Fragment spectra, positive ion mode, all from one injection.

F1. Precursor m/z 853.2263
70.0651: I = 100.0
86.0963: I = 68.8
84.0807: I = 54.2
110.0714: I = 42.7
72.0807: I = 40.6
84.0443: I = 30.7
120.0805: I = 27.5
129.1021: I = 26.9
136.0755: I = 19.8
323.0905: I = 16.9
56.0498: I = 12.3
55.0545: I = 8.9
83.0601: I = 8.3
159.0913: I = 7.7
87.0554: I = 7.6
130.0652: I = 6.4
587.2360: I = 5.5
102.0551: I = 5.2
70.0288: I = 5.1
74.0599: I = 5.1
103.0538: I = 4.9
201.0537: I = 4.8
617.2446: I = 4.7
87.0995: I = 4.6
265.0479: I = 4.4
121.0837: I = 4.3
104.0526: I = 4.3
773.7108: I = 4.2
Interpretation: By mass alone: 159.0913 C10H11N2+, 136.0755 C8H10NO+, 130.0652 C9H8N+, 129.1021 C6H13N2O+, 120.0805 C8H10N+, 110.0714 C5H8N3+, 102.0551 C4H8NO2+, 87.0554 C3H7N2O+, 86.0963 C5H12N+, 84.0807 C5H10N+, 84.0443 C4H6NO+, 83.0601 C4H7N2+, 74.0599 C3H8NO+, 72.0807 C4H10N+, 70.0651 C4H8N+, 70.0288 C3H4NO+, 56.0498 C3H6N+, 55.0545 C4H7+. Commonly read as 136.0755 (tyrosine immonium), 120.0805 (phenylalanine immonium), 110.0714 (histidine immonium), though other structures fit. No confident formula. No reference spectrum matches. Observed at 298 s.

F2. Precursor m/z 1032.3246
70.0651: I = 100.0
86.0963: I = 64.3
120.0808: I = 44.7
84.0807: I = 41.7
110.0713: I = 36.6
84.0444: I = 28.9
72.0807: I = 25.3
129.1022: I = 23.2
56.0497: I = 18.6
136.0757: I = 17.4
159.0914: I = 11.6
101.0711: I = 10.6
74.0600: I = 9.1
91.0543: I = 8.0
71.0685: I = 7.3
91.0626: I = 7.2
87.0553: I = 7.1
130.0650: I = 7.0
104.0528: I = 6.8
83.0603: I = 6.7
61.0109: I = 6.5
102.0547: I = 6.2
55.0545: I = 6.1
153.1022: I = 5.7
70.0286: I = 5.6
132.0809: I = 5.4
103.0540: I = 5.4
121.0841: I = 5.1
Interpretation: By mass alone: 159.0914 C10H11N2+, 153.1022 C8H13N2O+, 136.0757 C8H10NO+, 132.0809 C9H10N+, 130.0650 C9H8N+, 129.1022 C6H13N2O+, 120.0808 C8H10N+, 110.0713 C5H8N3+, 103.0540 C8H7+, 102.0547 C4H8NO2+, 101.0711 C4H9N2O+, 91.0543 C7H7+, 87.0553 C3H7N2O+, 86.0963 C5H12N+, 84.0807 C5H10N+, 84.0444 C4H6NO+, 83.0603 C4H7N2+, 74.0600 C3H8NO+, 72.0807 C4H10N+, 70.0651 C4H8N+, 70.0286 C3H4NO+, 56.0497 C3H6N+, 55.0545 C4H7+. Commonly read as 136.0757 (tyrosine immonium), 120.0808 (phenylalanine immonium), 110.0713 (histidine immonium), though other structures fit. No confident formula. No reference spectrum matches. Observed at 302 s.

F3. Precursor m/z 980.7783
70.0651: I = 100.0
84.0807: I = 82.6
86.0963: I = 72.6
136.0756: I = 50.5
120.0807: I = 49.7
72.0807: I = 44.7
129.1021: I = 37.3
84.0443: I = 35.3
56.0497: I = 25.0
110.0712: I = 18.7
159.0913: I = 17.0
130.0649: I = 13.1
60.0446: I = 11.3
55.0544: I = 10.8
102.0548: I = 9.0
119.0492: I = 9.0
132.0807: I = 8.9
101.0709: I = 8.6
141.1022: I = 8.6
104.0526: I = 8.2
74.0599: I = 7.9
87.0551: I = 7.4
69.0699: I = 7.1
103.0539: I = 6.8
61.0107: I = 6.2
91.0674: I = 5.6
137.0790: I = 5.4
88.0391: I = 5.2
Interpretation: By mass alone: 159.0913 C10H11N2+, 141.1022 C7H13N2O+, 136.0756 C8H10NO+, 132.0807 C9H10N+, 130.0649 C9H8N+, 129.1021 C6H13N2O+, 120.0807 C8H10N+, 110.0712 C5H8N3+, 103.0539 C8H7+, 102.0548 C4H8NO2+, 101.0709 C4H9N2O+, 88.0391 C3H6NO2+, 87.0551 C3H7N2O+, 86.0963 C5H12N+, 84.0807 C5H10N+, 84.0443 C4H6NO+, 74.0599 C3H8NO+, 72.0807 C4H10N+, 70.0651 C4H8N+, 69.0699 C5H9+, 60.0446 C2H6NO+, 56.0497 C3H6N+, 55.0544 C4H7+. Commonly read as 159.0913 (tryptophan immonium), 136.0756 (tyrosine immonium), 120.0807 (phenylalanine immonium), though other structures fit. No confident formula. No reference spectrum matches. Observed at 298 s.

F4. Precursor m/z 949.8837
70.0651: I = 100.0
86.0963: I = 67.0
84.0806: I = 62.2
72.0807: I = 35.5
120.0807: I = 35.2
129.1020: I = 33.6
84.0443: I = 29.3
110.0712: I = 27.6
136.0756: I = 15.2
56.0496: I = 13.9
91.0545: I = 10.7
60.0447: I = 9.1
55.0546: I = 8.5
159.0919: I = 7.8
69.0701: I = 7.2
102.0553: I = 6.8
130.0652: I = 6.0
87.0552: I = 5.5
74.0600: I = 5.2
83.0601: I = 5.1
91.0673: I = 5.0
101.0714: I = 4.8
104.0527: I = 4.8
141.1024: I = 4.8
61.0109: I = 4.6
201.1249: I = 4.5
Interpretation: By mass alone: 159.0919 C10H11N2+, 136.0756 C8H10NO+, 130.0652 C9H8N+, 129.1020 C6H13N2O+, 120.0807 C8H10N+, 110.0712 C5H8N3+, 102.0553 C4H8NO2+, 91.0545 C7H7+, 87.0552 C3H7N2O+, 86.0963 C5H12N+, 84.0806 C5H10N+, 84.0443 C4H6NO+, 83.0601 C4H7N2+, 74.0600 C3H8NO+, 72.0807 C4H10N+, 70.0651 C4H8N+, 69.0701 C5H9+, 60.0447 C2H6NO+, 56.0496 C3H6N+, 55.0546 C4H7+. Commonly read as 136.0756 (tyrosine immonium), 120.0807 (phenylalanine immonium), 110.0712 (histidine immonium), though other structures fit. No confident formula. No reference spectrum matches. Observed at 299 s.

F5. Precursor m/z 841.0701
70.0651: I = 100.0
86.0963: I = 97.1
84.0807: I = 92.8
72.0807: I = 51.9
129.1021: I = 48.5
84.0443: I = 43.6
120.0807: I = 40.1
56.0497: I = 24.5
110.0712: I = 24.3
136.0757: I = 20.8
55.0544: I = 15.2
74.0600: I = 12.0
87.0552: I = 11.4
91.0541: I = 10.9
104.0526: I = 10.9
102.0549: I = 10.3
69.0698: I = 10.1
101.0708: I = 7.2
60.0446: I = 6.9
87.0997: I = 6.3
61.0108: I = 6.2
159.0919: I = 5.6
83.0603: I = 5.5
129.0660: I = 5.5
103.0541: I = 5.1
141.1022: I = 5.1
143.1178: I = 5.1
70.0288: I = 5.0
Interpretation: By mass alone: 159.0919 C10H11N2+, 143.1178 C7H15N2O+, 141.1022 C7H13N2O+, 136.0757 C8H10NO+, 129.1021 C6H13N2O+, 129.0660 C5H9N2O2+, 120.0807 C8H10N+, 110.0712 C5H8N3+, 103.0541 C8H7+, 102.0549 C4H8NO2+, 101.0708 C4H9N2O+, 91.0541 C7H7+, 87.0552 C3H7N2O+, 86.0963 C5H12N+, 84.0807 C5H10N+, 84.0443 C4H6NO+, 83.0603 C4H7N2+, 74.0600 C3H8NO+, 72.0807 C4H10N+, 70.0651 C4H8N+, 69.0698 C5H9+, 60.0446 C2H6NO+, 56.0497 C3H6N+, 55.0544 C4H7+. Commonly read as 136.0757 (tyrosine immonium), 120.0807 (phenylalanine immonium), 110.0712 (histidine immonium), though other structures fit. No confident formula. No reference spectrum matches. Observed at 298 s.

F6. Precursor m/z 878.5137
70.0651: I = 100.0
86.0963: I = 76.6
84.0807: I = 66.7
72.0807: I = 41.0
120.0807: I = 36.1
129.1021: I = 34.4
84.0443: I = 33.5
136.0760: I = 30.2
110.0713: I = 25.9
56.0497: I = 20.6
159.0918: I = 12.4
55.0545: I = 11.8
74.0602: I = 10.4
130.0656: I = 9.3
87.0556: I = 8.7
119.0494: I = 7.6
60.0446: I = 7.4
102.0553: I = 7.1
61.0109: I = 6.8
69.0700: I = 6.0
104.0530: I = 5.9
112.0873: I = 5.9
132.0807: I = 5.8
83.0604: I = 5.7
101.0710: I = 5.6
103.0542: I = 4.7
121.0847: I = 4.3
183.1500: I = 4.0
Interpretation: By mass alone: 159.0918 C10H11N2+, 136.0760 C8H10NO+, 132.0807 C9H10N+, 130.0656 C9H8N+, 129.1021 C6H13N2O+, 120.0807 C8H10N+, 110.0713 C5H8N3+, 102.0553 C4H8NO2+, 101.0710 C4H9N2O+, 87.0556 C3H7N2O+, 86.0963 C5H12N+, 84.0807 C5H10N+, 84.0443 C4H6NO+, 83.0604 C4H7N2+, 74.0602 C3H8NO+, 72.0807 C4H10N+, 70.0651 C4H8N+, 69.0700 C5H9+, 60.0446 C2H6NO+, 56.0497 C3H6N+, 55.0545 C4H7+. Commonly read as 136.0760 (tyrosine immonium), 120.0807 (phenylalanine immonium), 110.0713 (histidine immonium), though other structures fit. No confident formula. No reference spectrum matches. Observed at 303 s.

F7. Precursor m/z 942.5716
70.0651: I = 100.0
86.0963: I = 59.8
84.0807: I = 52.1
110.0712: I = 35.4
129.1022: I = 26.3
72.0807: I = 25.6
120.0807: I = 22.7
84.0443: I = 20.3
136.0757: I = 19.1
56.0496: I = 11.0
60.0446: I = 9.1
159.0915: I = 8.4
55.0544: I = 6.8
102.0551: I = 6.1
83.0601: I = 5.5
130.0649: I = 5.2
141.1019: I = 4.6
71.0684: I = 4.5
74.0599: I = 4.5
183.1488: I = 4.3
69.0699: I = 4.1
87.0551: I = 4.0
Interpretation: By mass alone: 159.0915 C10H11N2+, 136.0757 C8H10NO+, 130.0649 C9H8N+, 129.1022 C6H13N2O+, 120.0807 C8H10N+, 110.0712 C5H8N3+, 102.0551 C4H8NO2+, 86.0963 C5H12N+, 84.0807 C5H10N+, 84.0443 C4H6NO+, 83.0601 C4H7N2+, 72.0807 C4H10N+, 70.0651 C4H8N+, 60.0446 C2H6NO+, 56.0496 C3H6N+, 55.0544 C4H7+. Commonly read as 136.0757 (tyrosine immonium), 120.0807 (phenylalanine immonium), 110.0712 (histidine immonium), though other structures fit. No confident formula. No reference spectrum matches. Observed at 300 s.

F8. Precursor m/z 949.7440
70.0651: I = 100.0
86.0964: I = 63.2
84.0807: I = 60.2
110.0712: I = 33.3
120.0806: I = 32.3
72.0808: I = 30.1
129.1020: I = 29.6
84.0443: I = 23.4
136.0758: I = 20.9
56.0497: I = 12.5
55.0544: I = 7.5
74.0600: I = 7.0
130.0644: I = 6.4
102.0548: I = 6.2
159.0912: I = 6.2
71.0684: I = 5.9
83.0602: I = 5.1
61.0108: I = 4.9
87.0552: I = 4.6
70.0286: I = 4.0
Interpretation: By mass alone: 159.0912 C10H11N2+, 136.0758 C8H10NO+, 130.0644 C9H8N+, 129.1020 C6H13N2O+, 120.0806 C8H10N+, 110.0712 C5H8N3+, 102.0548 C4H8NO2+, 86.0964 C5H12N+, 84.0807 C5H10N+, 84.0443 C4H6NO+, 83.0602 C4H7N2+, 74.0600 C3H8NO+, 72.0808 C4H10N+, 70.0651 C4H8N+, 56.0497 C3H6N+, 55.0544 C4H7+. Commonly read as 136.0758 (tyrosine immonium), 120.0806 (phenylalanine immonium), 110.0712 (histidine immonium), though other structures fit. No confident formula. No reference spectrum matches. Observed at 299 s.

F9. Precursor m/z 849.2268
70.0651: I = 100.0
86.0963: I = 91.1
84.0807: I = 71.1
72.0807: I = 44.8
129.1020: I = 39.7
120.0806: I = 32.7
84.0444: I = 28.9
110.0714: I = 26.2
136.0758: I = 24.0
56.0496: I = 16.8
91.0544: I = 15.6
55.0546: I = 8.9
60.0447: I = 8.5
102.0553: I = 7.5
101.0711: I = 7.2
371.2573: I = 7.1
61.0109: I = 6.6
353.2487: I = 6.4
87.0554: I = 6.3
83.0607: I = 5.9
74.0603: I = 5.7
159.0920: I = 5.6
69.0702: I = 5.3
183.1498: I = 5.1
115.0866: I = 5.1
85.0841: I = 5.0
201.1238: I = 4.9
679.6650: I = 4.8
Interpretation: By mass alone: 159.0920 C10H11N2+, 136.0758 C8H10NO+, 129.1020 C6H13N2O+, 120.0806 C8H10N+, 115.0866 C5H11N2O+, 110.0714 C5H8N3+, 102.0553 C4H8NO2+, 101.0711 C4H9N2O+, 91.0544 C7H7+, 87.0554 C3H7N2O+, 86.0963 C5H12N+, 84.0807 C5H10N+, 84.0444 C4H6NO+, 83.0607 C4H7N2+, 74.0603 C3H8NO+, 72.0807 C4H10N+, 70.0651 C4H8N+, 69.0702 C5H9+, 60.0447 C2H6NO+, 56.0496 C3H6N+, 55.0546 C4H7+. Commonly read as 136.0758 (tyrosine immonium), 120.0806 (phenylalanine immonium), 110.0714 (histidine immonium), though other structures fit. No confident formula. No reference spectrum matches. Observed at 299 s.

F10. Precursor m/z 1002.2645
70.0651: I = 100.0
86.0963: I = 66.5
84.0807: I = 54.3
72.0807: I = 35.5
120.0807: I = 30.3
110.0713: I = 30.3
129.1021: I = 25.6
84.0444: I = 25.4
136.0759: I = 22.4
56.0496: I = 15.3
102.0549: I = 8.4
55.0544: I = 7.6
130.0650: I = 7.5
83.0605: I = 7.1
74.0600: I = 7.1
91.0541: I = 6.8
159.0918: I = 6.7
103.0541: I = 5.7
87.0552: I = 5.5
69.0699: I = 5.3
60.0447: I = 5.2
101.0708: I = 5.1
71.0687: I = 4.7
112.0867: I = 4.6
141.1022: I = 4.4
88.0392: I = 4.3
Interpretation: By mass alone: 159.0918 C10H11N2+, 136.0759 C8H10NO+, 130.0650 C9H8N+, 129.1021 C6H13N2O+, 120.0807 C8H10N+, 110.0713 C5H8N3+, 103.0541 C8H7+, 102.0549 C4H8NO2+, 101.0708 C4H9N2O+, 91.0541 C7H7+, 87.0552 C3H7N2O+, 86.0963 C5H12N+, 84.0807 C5H10N+, 84.0444 C4H6NO+, 83.0605 C4H7N2+, 74.0600 C3H8NO+, 72.0807 C4H10N+, 70.0651 C4H8N+, 69.0699 C5H9+, 60.0447 C2H6NO+, 56.0496 C3H6N+, 55.0544 C4H7+. Commonly read as 136.0759 (tyrosine immonium), 120.0807 (phenylalanine immonium), 110.0713 (histidine immonium), though other structures fit. No confident formula. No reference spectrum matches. Observed at 299 s.

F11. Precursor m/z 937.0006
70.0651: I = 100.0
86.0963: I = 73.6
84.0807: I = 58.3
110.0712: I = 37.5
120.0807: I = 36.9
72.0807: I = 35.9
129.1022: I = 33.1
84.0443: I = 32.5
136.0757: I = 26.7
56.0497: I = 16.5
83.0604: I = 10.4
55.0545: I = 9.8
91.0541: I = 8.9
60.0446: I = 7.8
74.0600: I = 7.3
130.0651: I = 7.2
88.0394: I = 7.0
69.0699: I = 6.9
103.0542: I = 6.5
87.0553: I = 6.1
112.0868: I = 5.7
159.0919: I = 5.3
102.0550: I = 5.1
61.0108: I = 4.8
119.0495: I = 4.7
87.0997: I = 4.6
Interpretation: By mass alone: 159.0919 C10H11N2+, 136.0757 C8H10NO+, 130.0651 C9H8N+, 129.1022 C6H13N2O+, 120.0807 C8H10N+, 112.0868 C5H10N3+, 110.0712 C5H8N3+, 103.0542 C8H7+, 102.0550 C4H8NO2+, 91.0541 C7H7+, 88.0394 C3H6NO2+, 87.0553 C3H7N2O+, 86.0963 C5H12N+, 84.0807 C5H10N+, 84.0443 C4H6NO+, 83.0604 C4H7N2+, 74.0600 C3H8NO+, 72.0807 C4H10N+, 70.0651 C4H8N+, 69.0699 C5H9+, 60.0446 C2H6NO+, 56.0497 C3H6N+, 55.0545 C4H7+. Commonly read as 136.0757 (tyrosine immonium), 120.0807 (phenylalanine immonium), 110.0712 (histidine immonium), though other structures fit. No confident formula. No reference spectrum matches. Observed at 302 s.

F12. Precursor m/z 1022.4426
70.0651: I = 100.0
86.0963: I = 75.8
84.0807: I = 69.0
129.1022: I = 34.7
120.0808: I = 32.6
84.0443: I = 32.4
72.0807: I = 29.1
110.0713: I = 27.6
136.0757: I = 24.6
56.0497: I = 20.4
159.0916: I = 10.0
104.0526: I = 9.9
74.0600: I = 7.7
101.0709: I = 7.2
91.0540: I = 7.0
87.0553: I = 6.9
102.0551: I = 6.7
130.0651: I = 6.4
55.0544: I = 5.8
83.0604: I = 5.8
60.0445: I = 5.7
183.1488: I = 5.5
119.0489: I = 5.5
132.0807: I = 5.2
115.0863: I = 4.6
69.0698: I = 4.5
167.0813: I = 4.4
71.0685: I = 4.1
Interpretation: By mass alone: 159.0916 C10H11N2+, 136.0757 C8H10NO+, 132.0807 C9H10N+, 130.0651 C9H8N+, 129.1022 C6H13N2O+, 120.0808 C8H10N+, 110.0713 C5H8N3+, 102.0551 C4H8NO2+, 101.0709 C4H9N2O+, 91.0540 C7H7+, 87.0553 C3H7N2O+, 86.0963 C5H12N+, 84.0807 C5H10N+, 84.0443 C4H6NO+, 83.0604 C4H7N2+, 74.0600 C3H8NO+, 72.0807 C4H10N+, 70.0651 C4H8N+, 60.0445 C2H6NO+, 56.0497 C3H6N+, 55.0544 C4H7+. Commonly read as 136.0757 (tyrosine immonium), 120.0808 (phenylalanine immonium), 110.0713 (histidine immonium), though other structures fit. No confident formula. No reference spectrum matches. Observed at 303 s.

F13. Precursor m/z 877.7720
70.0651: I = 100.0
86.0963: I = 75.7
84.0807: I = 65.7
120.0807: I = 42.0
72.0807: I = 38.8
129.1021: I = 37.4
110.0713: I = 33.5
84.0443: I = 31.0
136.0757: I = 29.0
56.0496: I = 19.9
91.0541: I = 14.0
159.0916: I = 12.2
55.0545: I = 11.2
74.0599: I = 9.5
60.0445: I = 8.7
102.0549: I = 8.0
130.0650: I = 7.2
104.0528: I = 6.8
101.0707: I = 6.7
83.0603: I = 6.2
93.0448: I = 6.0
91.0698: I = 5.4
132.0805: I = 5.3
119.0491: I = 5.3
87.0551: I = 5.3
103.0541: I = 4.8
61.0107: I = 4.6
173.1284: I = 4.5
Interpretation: By mass alone: 159.0916 C10H11N2+, 136.0757 C8H10NO+, 132.0805 C9H10N+, 130.0650 C9H8N+, 129.1021 C6H13N2O+, 120.0807 C8H10N+, 110.0713 C5H8N3+, 102.0549 C4H8NO2+, 101.0707 C4H9N2O+, 93.0448 C5H5N2+, 91.0541 C7H7+, 87.0551 C3H7N2O+, 86.0963 C5H12N+, 84.0807 C5H10N+, 84.0443 C4H6NO+, 83.0603 C4H7N2+, 74.0599 C3H8NO+, 72.0807 C4H10N+, 70.0651 C4H8N+, 60.0445 C2H6NO+, 56.0496 C3H6N+, 55.0545 C4H7+. Commonly read as 136.0757 (tyrosine immonium), 120.0807 (phenylalanine immonium), 110.0713 (histidine immonium), though other structures fit. No confident formula. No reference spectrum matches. Observed at 302 s.

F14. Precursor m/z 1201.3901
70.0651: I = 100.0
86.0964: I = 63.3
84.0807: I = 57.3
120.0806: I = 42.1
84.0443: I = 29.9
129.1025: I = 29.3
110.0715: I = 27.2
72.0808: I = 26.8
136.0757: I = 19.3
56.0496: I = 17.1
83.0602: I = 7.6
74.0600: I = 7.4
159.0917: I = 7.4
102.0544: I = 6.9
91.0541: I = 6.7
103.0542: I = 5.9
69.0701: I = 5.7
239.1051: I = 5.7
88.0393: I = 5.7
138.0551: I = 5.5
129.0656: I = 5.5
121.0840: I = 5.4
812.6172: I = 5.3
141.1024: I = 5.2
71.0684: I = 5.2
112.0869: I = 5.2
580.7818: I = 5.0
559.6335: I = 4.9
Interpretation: By mass alone: 159.0917 C10H11N2+, 141.1024 C7H13N2O+, 138.0551 C7H8NO2+, 136.0757 C8H10NO+, 129.1025 C6H13N2O+, 129.0656 C5H9N2O2+, 120.0806 C8H10N+, 112.0869 C5H10N3+, 110.0715 C5H8N3+, 103.0542 C8H7+, 102.0544 C4H8NO2+, 91.0541 C7H7+, 88.0393 C3H6NO2+, 86.0964 C5H12N+, 84.0807 C5H10N+, 84.0443 C4H6NO+, 83.0602 C4H7N2+, 74.0600 C3H8NO+, 72.0808 C4H10N+, 70.0651 C4H8N+, 69.0701 C5H9+, 56.0496 C3H6N+. Commonly read as 136.0757 (tyrosine immonium), 120.0806 (phenylalanine immonium), 110.0715 (histidine immonium), though other structures fit. No confident formula. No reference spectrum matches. Observed at 302 s.

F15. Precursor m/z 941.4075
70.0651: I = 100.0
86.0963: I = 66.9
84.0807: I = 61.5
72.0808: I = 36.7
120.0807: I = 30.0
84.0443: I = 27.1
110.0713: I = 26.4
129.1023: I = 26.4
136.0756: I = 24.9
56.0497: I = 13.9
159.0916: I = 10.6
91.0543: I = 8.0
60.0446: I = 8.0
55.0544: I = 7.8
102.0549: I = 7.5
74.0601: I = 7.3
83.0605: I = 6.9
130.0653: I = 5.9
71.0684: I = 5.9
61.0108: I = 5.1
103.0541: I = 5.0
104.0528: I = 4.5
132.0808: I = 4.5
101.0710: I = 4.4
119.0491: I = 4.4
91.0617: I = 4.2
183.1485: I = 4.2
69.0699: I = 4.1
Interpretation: By mass alone: 159.0916 C10H11N2+, 136.0756 C8H10NO+, 130.0653 C9H8N+, 129.1023 C6H13N2O+, 120.0807 C8H10N+, 110.0713 C5H8N3+, 103.0541 C8H7+, 102.0549 C4H8NO2+, 91.0543 C7H7+, 86.0963 C5H12N+, 84.0807 C5H10N+, 84.0443 C4H6NO+, 83.0605 C4H7N2+, 74.0601 C3H8NO+, 72.0808 C4H10N+, 70.0651 C4H8N+, 60.0446 C2H6NO+, 56.0497 C3H6N+, 55.0544 C4H7+. Commonly read as 136.0756 (tyrosine immonium), 120.0807 (phenylalanine immonium), 110.0713 (histidine immonium), though other structures fit. No confident formula. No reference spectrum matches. Observed at 299 s.

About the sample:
Organism: Mus musculus
Acquired on: Q Exactive
Preparation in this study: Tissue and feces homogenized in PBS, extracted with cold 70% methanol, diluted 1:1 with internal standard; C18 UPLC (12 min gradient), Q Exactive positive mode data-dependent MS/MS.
Run details: extract: 70% methanol; material: cecum
Dataset: BAAT knockout mouse metabolome
Repository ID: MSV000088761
